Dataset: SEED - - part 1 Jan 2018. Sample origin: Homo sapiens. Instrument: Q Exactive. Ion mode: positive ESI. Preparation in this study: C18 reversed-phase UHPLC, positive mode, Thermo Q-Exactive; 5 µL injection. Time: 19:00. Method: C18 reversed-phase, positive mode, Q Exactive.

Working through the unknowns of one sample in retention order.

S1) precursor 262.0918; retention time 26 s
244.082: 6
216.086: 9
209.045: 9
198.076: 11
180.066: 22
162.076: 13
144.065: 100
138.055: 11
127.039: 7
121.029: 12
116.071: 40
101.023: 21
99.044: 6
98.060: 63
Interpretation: [M+H]+ of C10H15NO7, probably 2-(3-carboxypropanoylamino)hexanedioic acid, O=C(O)CCCC(NC(=O)CCC(=O)O)C(=O)O. Class: Carboxylic acids and derivatives.
Ranked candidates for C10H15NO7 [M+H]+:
  2-(3-carboxypropanoylamino)hexanedioic acid, O=C(O)CCCC(NC(=O)CCC(=O)O)C(=O)O: 0.73
  something else: 0.27
Peak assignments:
  98.060 C5H8NO+
  99.044 C5H7O2+
  101.023 C4H5O3+
  116.071 C5H10NO2+
  121.029 C7H5O2+
  127.039 C6H7O3+
  138.055 C7H8NO2+
  144.065 C6H10NO3+
  162.076 C6H12NO4+
  180.066 C9H10NO3+ (CH6O4 lost)
  198.076 C9H12NO4+ (CH2O2 + H2O lost)
  209.045 C10H9O5+ (2 H2O + NH3 lost)
  216.086 C9H14NO5+ (CH2O2 lost)
  244.082 C10H14NO6+ (H2O lost)

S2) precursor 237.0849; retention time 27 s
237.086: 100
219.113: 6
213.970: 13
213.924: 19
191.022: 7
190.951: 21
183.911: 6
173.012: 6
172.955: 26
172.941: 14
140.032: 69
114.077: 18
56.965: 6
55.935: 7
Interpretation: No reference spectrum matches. No confident formula.

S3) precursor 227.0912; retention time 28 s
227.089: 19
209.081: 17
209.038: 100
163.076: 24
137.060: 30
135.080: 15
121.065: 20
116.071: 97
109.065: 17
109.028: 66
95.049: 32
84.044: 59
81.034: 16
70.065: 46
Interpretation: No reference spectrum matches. No confident formula. Precursor loses H2O to 209.081, CH2O2 + H2O to 163.076, C5H8O4 to 95.049, C6H10O4 to 81.034. Fragments with one fitting formula: 135.080 C9H11O+, 116.071 C5H10NO2+, 109.065 C7H9O+, 84.044 C4H6NO+, 81.034 C5H5O+, 70.065 C4H8N+. Possible markers: 84.044 (glutamate or glutamine fragment), 70.065 (proline immonium).

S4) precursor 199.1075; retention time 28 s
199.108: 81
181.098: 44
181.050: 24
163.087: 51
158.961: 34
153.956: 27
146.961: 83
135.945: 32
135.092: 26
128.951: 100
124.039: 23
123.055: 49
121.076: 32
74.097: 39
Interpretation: Ion C9H15N2O3+, likely [M+H]+ of C9H14N2O3; structure open.
Ranked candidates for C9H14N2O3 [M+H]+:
  2-Methyl-3-(2',3',4'-trihydroxybutyl)pyrazine, Cc1nccnc1CC(O)C(O)CO: 0.23
  something else: 0.77
Peak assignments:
  74.097 C4H12N+
  121.076 C7H9N2+ (C2H6O3 lost)
  123.055 C6H7N2O+ (C3H8O2 lost)
  124.039 C6H6NO2+ (C3H9NO lost)
  135.092 C8H11N2+ (CH2O2 + H2O lost)
  163.087 C9H11N2O+ (2 H2O lost)
  181.098 C9H13N2O2+ (H2O lost)
  199.108 C9H15N2O3+ precursor

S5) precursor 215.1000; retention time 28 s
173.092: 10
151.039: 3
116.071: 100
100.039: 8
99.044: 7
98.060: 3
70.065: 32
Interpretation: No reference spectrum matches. No confident formula. Fragments with one fitting formula: 173.092 C7H13N2O3+, 116.071 C5H10NO2+, 70.065 C4H8N+. Possible markers: 70.065 (proline immonium).

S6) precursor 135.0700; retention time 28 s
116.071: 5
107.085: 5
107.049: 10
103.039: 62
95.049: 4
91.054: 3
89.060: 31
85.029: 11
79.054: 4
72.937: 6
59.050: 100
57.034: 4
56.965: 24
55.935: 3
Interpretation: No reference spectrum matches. No confident formula. Fragments with one fitting formula: 59.050 C3H7O+.

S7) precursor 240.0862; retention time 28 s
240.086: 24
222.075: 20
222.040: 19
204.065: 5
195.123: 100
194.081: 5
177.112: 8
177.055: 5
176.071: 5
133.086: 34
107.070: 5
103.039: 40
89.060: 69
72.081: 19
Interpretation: Best ion formula, uncertain: C11H14NO5+.

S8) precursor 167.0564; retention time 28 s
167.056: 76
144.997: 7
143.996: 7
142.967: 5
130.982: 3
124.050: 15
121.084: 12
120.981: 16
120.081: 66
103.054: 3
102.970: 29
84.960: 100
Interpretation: Ion formula C6H7N4O2+; adduct and structure open. This scan alone may not settle the call. Some main peaks are unassigned, so the spectrum may be mixed.

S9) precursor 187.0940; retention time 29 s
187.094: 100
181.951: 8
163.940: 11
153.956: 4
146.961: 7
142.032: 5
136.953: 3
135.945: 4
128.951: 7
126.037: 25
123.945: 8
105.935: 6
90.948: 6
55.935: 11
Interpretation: Best ion formula, uncertain: C7H16NaO4+. This ion alone may not settle the call.

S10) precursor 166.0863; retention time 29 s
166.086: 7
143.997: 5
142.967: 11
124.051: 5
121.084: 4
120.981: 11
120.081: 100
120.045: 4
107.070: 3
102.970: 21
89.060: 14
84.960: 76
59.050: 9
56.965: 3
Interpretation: Ion C9H12NO2+, likely [M+H]+ of C9H11NO2; structure open.

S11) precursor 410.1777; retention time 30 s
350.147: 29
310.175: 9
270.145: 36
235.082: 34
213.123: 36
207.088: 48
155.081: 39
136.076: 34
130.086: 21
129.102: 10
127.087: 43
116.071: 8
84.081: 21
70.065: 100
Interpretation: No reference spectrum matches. Tentative formulas, best first: C16H24N7O6+ (score 0.09, explains 95%). Fragments with one fitting formula: 136.076 C8H10NO+, 130.086 C6H12NO2+, 127.087 C6H11N2O+, 116.071 C5H10NO2+, 84.081 C5H10N+, 70.065 C4H8N+. Possible markers: 136.076 (tyrosine immonium), 84.081 (lysine or pipecolate immonium), 70.065 (proline immonium).

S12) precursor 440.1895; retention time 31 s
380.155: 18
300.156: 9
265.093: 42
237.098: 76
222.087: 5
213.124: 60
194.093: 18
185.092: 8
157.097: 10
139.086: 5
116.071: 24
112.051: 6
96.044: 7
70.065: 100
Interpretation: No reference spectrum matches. No confident formula. Fragments with one fitting formula: 116.071 C5H10NO2+, 96.044 C5H6NO+, 70.065 C4H8N+. Possible markers: 70.065 (proline immonium).

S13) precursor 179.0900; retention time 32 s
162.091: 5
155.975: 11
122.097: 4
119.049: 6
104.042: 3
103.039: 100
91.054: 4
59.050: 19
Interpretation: Ion C7H15O5+, likely [M+H]+ of C7H14O5; structure open.
Ranked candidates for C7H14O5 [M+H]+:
  2-(2-methoxyethoxy)ethyl 2-hydroxyacetate, COCCOCCOC(=O)CO: 0.12
  something else: 0.88
Peak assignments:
  59.050 C3H7O+
  103.039 C4H7O3+ (C3H8O2 lost)

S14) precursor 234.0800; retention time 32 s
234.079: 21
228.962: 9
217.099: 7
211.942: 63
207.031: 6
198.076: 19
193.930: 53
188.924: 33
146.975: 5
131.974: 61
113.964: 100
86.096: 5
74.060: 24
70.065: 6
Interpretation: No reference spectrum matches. No confident formula. Fragments with one fitting formula: 74.060 C3H8NO+, 70.065 C4H8N+.

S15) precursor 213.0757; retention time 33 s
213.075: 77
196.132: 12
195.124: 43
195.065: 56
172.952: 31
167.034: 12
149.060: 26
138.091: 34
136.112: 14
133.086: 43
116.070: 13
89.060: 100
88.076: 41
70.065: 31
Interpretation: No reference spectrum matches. No confident formula. Precursor loses H2O to 195.065, C2H6O to 167.034, CH2O2 + H2O to 149.060. Fragments with one fitting formula: 89.060 C4H9O2+, 70.065 C4H8N+. Possible markers: 89.060 (polyethylene glycol unit), 70.065 (proline immonium).

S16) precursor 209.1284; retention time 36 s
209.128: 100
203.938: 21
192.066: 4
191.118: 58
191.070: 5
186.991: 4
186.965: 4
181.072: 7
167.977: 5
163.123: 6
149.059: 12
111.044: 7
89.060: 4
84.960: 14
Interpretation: Best ion formula, uncertain: C11H17N2O2+.
Peak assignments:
  111.044 C6H7O2+ (C5H10N2 lost)
  149.059 C9H9O2+ (C2H8N2 lost)
  163.123 C10H15N2+ (CH2O2 lost)
  191.118 C11H15N2O+ (H2O lost)
  209.128 C11H17N2O2+ precursor

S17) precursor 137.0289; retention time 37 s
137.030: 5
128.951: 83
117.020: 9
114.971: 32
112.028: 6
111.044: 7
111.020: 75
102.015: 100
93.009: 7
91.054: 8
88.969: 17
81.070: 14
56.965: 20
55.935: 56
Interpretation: Reads as inorganic or metal-containing ion.

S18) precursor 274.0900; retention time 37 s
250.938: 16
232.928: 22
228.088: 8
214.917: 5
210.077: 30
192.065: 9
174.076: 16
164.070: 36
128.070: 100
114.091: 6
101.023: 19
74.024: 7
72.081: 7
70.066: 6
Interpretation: Best ion formula, uncertain: C11H16NO7+. The call may need more than this one scan.
Peak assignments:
  70.066 C4H8N+
  72.081 C4H10N+
  74.024 C2H4NO2+
  101.023 C4H5O3+
  114.091 C6H12NO+
  128.070 C6H10NO2+
  164.070 C9H10NO2+
  174.076 C7H12NO4+
  192.065 C10H10NO3+ (CH6O4 lost)
  210.077 C10H12NO4+ (CH2O2 + H2O lost)

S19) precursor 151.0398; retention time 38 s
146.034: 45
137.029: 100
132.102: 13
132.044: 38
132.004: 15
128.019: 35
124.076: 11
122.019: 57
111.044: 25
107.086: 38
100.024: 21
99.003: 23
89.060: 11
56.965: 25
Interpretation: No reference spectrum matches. No confident formula. Fragments with one fitting formula: 111.044 C6H7O2+, 89.060 C4H9O2+.

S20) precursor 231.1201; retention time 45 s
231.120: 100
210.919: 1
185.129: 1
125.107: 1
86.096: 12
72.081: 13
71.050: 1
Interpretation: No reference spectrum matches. No confident formula. Fragments with one fitting formula: 86.096 C5H12N+, 72.081 C4H10N+. Possible markers: 86.096 (leucine or isoleucine immonium).

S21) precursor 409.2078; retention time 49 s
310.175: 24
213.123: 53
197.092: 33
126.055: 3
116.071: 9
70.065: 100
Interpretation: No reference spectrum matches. Tentative formulas, best first: C19H29N4O6+ (score 0.35, explains 90%). Fragments with one fitting formula: 116.071 C5H10NO2+, 70.065 C4H8N+. Possible markers: 70.065 (proline immonium).

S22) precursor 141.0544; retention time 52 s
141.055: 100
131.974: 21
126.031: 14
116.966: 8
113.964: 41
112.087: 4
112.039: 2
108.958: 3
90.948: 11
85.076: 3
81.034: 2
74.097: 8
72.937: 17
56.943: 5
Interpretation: Ion C7H9O3+, likely [M+H]+ of C7H8O3; structure open.

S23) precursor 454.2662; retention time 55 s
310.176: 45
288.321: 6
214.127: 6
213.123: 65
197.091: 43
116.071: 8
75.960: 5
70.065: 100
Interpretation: Best ion formula, uncertain: C21H36N5O6+.
Peak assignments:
  70.065 C4H8N+
  116.071 C5H10NO2+
  197.091 C9H13N2O3+
  213.123 C10H17N2O3+
  310.176 C15H24N3O4+

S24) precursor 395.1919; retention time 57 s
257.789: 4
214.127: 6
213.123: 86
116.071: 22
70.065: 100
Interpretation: Ion C18H27N4O6+, likely [M+H]+ of C18H26N4O6; structure open.
Ranked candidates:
  CC(NC(=O)C1CCC(=O)N1)C(=O)N1CCCC1C(=O)N1CCCC1C(=O)O as [M+H]+ (in silico): 0.16
  CC(NC(=O)C(N)CCC(=O)O)C(=O)N1CCCC1C(=O)N1CCCC1C(=O)O as [M+H-H2O]+ (in silico): 0.03
  something else: 0.81
Peak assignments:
  70.065 C4H8N+
  116.071 C5H10NO2+
  213.123 C10H17N2O3+

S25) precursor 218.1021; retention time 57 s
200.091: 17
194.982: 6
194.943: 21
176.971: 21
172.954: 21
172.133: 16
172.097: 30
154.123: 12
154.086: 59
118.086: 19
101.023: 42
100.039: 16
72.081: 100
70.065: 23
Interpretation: Tentatively 2-(3-carboxypropanoylamino)-3-methylbutanoic acid, CC(C)C(NC(=O)CCC(=O)O)C(=O)O (C9H15NO5, [M+H]+). Class: Carboxylic acids and derivatives.
Ranked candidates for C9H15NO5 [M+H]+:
  2-(3-carboxypropanoylamino)-3-methylbutanoic acid, CC(C)C(NC(=O)CCC(=O)O)C(=O)O: 0.70
  something else: 0.30
Peak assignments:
  70.065 C4H8N+
  72.081 C4H10N+
  100.039 C4H6NO2+
  101.023 C4H5O3+
  118.086 C5H12NO2+
  154.086 C8H12NO2+ (CH2O2 + H2O lost)
  172.097 C8H14NO3+ (CH2O2 lost)
  200.091 C9H14NO4+ (H2O lost)

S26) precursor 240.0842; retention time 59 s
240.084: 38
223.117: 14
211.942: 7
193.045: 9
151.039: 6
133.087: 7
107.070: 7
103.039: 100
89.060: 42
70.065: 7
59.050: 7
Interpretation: Tentatively 2-(3-carboxypropanoylamino)-3-methylbutanoic acid, CC(C)C(NC(=O)CCC(=O)O)C(=O)O (C9H15NO5, [M+Na]+). Class: Carboxylic acids and derivatives. This ion alone may not settle the call.
Peak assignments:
  59.050 C3H7O+
  70.065 C4H8N+
  89.060 C4H9O2+
  103.039 C4H7O3+
  107.070 C4H11O3+
  133.087 C6H13O3+
  151.039 C8H7O3+ (CH8NNaO2 lost)
  240.084 C9H15NNaO5+ precursor

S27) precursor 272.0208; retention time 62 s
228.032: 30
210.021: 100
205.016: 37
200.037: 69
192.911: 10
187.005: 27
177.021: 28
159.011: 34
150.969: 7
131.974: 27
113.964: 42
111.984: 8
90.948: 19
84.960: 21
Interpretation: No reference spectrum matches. Tentative formulas, best first: C10H10NO6S+ (score 0.27, explains 72%). Precursor loses CO2 to 228.032.

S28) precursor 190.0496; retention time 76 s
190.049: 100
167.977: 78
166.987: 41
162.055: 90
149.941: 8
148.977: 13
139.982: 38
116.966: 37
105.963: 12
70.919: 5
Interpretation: [M+H]+ of C10H7NO3, probably Kynurenic acid, O=C(O)c1cc(=O)c2ccccc2[nH]1. Some main peaks are unassigned, so the spectrum may be mixed.

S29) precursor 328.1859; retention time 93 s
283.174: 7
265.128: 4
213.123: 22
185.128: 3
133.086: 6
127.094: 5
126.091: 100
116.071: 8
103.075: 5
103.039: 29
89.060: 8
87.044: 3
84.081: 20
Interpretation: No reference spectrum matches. Tentative formulas, best first: C15H26N3O5+ (score 0.43, explains 85%). Fragments with one fitting formula: 116.071 C5H10NO2+, 103.039 C4H7O3+, 89.060 C4H9O2+, 84.081 C5H10N+. Possible markers: 84.081 (lysine or pipecolate immonium).
